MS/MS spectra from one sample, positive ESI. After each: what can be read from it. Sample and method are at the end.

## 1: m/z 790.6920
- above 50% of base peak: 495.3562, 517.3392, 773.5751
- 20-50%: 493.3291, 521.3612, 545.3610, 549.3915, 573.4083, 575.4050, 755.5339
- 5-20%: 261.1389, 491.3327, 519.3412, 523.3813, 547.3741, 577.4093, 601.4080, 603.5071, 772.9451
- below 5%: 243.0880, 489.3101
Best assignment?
Ion formula probably C49H92NO6+. Much of the strong signal is not assigned to this ion. It comes off at 26.1 min.

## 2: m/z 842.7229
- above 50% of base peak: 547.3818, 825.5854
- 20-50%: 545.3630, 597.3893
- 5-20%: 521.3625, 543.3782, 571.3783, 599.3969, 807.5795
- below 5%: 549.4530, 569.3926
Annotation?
Ion formula probably C53H96NO6+. A better scan would help confirm this. Much of the strong signal is not assigned to this ion. It comes off at 26.2 min.

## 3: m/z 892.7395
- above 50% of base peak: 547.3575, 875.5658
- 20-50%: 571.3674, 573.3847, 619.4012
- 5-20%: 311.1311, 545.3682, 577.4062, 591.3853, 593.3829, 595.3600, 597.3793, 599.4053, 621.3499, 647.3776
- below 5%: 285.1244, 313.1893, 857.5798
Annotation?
Ion formula probably C57H98NO6+. Much of the strong signal is not assigned to this ion. It comes off at 26.2 min.

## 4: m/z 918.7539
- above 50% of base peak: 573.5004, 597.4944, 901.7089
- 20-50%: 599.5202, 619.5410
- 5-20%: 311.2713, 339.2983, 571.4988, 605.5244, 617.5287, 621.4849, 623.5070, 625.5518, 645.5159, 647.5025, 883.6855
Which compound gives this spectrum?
Ion formula C59H100NO6+; adduct and structure open. Class: Glycerolipids. (p = 0.96). It comes off at 26.3 min.
Assigned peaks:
647.5025: C43H67O4+
621.4849: C41H65O4+
617.5287: C43H69O2+
599.5202: C43H67O+
573.5004: C41H65O+

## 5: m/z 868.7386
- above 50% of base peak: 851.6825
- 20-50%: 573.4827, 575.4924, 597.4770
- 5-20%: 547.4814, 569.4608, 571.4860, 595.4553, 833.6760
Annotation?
Ion formula probably C55H98NO6+. It comes off at 26.3 min.

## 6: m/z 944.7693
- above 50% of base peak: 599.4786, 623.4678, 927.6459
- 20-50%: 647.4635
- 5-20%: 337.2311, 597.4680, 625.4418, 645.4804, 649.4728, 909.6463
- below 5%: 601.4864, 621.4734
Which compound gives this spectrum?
Ion formula probably C61H102NO6+. It comes off at 26.3 min.

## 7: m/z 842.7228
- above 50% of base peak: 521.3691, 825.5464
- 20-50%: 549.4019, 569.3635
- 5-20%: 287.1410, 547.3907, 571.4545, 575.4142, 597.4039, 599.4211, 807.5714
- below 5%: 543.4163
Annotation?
Ion formula probably C53H96NO6+. (p = 0.76). It comes off at 26.4 min.
Assigned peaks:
549.4019: C32H55NO6+•
521.3691: C30H51NO6+•

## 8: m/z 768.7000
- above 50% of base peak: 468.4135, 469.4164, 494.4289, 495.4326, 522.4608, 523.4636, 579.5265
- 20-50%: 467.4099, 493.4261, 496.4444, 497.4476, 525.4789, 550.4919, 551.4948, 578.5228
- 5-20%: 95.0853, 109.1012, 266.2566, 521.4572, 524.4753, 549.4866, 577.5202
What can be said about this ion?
Ion formula probably C47H92NO6+. What was isolated is the M+2 isotope of that ion. It comes off at 26.4 min.

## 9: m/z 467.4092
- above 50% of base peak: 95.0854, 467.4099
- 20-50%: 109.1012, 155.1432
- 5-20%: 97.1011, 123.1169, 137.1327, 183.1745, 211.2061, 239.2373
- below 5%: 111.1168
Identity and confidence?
Ion formula probably C29H55O4+. Class: Glycerolipids. (p = 0.66). It comes off at 26.5 min.
Assigned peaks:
467.4099: C29H55O4+ (precursor)
239.2373: C16H31O+
211.2061: C14H27O+
183.1745: C12H23O+
155.1432: C10H19O+
137.1327: C10H17+
123.1169: C9H15+
111.1168: C8H15+
109.1012: C8H13+
97.1011: C7H13+
95.0854: C7H11+

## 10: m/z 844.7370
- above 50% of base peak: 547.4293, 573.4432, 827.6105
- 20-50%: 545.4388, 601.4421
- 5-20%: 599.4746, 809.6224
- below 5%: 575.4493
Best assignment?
Ion formula probably C53H98NO6+. A better scan would help confirm this. Much of the strong signal is not assigned to this ion. It comes off at 26.5 min.

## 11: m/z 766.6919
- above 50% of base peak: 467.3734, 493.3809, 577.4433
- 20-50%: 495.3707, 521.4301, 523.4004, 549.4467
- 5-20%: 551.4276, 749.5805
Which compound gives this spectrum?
Ion formula probably C47H92NO6+. Much of the strong signal is not assigned to this ion. It comes off at 26.5 min.

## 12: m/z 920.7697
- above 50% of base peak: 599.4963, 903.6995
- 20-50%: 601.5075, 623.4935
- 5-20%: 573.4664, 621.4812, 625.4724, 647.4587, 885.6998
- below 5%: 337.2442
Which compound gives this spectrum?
Ion formula C59H102NO6+; adduct and structure open. It comes off at 26.5 min.

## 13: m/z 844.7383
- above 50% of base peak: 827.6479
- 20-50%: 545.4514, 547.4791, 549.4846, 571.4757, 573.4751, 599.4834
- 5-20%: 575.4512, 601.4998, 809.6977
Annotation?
Ion formula C53H98NO6+; adduct and structure open. It comes off at 26.6 min.

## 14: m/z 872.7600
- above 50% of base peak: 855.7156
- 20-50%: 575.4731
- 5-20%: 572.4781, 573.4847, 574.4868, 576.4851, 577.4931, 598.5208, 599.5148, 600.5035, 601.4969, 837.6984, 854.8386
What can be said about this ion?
Ion formula probably C55H100NO6+. What was isolated is the M+2 isotope of that ion. It comes off at 26.7 min.

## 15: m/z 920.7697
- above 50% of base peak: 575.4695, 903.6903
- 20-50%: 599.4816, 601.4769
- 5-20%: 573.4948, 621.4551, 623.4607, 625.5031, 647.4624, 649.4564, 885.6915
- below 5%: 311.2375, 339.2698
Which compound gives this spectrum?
Ion formula probably C59H102NO6+. It comes off at 26.7 min.

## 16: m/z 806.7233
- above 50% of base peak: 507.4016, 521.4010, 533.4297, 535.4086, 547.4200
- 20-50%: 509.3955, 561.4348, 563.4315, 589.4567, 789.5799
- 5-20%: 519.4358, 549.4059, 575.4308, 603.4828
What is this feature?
Ion formula probably C50H96NO6+. Much of the strong signal is not assigned to this ion. It comes off at 26.7 min.

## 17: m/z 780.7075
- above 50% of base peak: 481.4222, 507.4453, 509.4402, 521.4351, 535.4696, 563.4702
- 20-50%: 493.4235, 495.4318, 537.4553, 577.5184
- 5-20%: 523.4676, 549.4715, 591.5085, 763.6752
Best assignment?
Ion formula C48H94NO6+; adduct and structure open. It comes off at 26.7 min.

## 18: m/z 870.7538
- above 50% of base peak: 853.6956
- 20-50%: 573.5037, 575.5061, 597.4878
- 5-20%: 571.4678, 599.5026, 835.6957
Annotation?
Ion formula C55H100NO6+; adduct and structure open. It comes off at 26.7 min.

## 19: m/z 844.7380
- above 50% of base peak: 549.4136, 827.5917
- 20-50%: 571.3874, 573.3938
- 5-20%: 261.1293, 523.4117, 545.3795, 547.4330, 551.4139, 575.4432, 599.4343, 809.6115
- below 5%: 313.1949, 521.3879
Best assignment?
Ion formula probably C53H98NO6+. It comes off at 26.8 min.

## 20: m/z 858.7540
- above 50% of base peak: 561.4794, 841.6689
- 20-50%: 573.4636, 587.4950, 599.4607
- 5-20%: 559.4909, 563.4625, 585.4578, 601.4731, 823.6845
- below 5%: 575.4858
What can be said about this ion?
Ion formula C54H100NO6+; adduct and structure open. Much of the strong signal is not assigned to this ion. It comes off at 26.8 min.

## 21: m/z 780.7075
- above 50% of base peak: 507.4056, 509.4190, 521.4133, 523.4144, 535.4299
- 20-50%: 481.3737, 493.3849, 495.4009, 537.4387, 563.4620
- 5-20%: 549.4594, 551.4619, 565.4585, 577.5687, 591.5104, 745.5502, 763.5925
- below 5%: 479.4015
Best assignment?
Ion formula probably C48H94NO6+. Much of the strong signal is not assigned to this ion. It comes off at 26.9 min.

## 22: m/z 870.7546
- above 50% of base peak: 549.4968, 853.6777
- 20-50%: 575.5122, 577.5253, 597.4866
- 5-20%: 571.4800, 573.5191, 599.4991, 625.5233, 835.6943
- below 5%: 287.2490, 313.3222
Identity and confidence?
Ion formula C55H100NO6+; adduct and structure open. It comes off at 26.9 min.

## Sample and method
Sample origin: Homo sapiens
Mass spectrometer: LTQ Velos ETD
Run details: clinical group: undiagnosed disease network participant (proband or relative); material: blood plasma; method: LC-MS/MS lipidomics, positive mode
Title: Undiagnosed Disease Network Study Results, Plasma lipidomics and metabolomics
